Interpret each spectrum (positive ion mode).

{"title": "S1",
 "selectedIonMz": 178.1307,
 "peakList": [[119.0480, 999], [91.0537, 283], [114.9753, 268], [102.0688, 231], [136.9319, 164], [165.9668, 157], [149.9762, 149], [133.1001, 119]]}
No confident match or formula. Retention 2.1 min.

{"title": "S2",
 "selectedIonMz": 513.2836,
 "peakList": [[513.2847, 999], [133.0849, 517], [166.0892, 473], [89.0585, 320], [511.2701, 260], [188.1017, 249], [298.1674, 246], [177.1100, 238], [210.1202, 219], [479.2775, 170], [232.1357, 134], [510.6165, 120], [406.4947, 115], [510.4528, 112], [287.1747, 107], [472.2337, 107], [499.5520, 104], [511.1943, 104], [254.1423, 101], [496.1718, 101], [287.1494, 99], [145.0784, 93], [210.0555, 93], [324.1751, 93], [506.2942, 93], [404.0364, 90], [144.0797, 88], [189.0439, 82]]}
Best ion formula, uncertain: C28H42NaO7+. Another ion of the same compound would help confirm this. Retention 3.8 min.

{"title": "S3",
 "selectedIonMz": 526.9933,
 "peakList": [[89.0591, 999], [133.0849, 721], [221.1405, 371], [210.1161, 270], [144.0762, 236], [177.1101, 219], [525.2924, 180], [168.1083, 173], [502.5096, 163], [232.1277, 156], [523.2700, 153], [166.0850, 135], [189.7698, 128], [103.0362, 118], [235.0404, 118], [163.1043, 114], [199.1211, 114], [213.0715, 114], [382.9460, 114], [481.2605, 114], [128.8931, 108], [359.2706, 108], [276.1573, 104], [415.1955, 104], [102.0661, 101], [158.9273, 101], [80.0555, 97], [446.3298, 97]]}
Small ions: 144.0762 C5H10N3O2+, 89.0591 C4H9O2+. Possible markers: 89.0591 (polyethylene glycol unit). Retention 3.8 min.

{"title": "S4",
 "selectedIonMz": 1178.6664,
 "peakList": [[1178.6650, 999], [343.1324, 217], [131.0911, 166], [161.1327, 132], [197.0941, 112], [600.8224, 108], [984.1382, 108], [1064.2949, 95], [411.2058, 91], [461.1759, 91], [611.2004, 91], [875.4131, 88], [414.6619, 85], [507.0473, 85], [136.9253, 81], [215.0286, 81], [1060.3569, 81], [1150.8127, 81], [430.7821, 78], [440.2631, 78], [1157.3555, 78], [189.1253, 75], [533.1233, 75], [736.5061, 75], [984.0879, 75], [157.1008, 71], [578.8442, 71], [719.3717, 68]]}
Small ions: 161.1327 C12H17+, 157.1008 C12H13+. Retention 5.0 min.

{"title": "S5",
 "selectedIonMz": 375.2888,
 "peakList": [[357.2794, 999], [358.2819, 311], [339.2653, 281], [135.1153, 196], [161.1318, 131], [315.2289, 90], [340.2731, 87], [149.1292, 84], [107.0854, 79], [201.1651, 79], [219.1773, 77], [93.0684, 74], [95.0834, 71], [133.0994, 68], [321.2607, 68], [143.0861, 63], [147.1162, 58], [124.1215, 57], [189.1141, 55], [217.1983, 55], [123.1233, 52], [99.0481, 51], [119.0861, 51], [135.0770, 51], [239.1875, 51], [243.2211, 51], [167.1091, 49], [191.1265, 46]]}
The ion is C24H39O3+. Class: Steroids and steroid derivatives. This scan alone may not settle the call. Retention 6.4 min.
Peak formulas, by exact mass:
- 107.0854 C8H11+
- 119.0861 C9H11+
- 143.0861 C11H11+
- 147.1162 C11H15+
- 161.1318 C12H17+
- 357.2794 C24H37O2+ loss of H2O

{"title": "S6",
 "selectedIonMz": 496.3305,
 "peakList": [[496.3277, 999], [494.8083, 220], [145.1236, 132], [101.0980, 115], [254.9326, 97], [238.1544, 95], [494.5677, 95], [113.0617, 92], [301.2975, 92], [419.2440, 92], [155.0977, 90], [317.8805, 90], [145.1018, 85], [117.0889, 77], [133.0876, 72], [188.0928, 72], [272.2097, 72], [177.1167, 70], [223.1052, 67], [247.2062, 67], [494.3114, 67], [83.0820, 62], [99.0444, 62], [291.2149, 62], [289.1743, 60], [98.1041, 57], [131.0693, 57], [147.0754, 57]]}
Small ions: 147.0754 C5H11N2O3+, 145.1018 C11H13+, 99.0444 C5H7O2+. Retention 7.5 min.

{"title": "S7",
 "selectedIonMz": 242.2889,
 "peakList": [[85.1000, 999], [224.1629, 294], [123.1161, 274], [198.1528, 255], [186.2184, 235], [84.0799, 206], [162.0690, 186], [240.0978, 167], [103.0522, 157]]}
Unassigned. Retention 8.8 min.

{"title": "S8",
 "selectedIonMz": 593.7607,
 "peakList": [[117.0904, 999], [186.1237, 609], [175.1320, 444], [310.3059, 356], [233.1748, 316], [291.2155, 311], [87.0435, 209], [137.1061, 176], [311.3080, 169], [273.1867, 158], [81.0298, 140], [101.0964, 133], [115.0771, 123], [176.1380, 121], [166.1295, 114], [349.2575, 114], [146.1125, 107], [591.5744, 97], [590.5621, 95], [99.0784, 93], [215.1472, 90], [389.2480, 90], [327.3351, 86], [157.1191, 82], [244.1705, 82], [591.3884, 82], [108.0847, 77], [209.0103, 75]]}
Small ions: 101.0964 C6H13O+, 87.0435 C4H7O2+. Retention 9.3 min.

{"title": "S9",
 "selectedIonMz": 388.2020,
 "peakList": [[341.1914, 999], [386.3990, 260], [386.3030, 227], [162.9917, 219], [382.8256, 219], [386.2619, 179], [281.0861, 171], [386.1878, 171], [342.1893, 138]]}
Best ion formula, uncertain: C24H26N3O2+. Retention 10.1 min.

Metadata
Organism or sample type: Homo sapiens
Instrument: maXis
Study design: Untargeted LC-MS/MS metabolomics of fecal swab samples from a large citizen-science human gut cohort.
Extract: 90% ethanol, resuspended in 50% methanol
Clinical group: healthy
Material: feces
Study: AmericanGut3K dataset
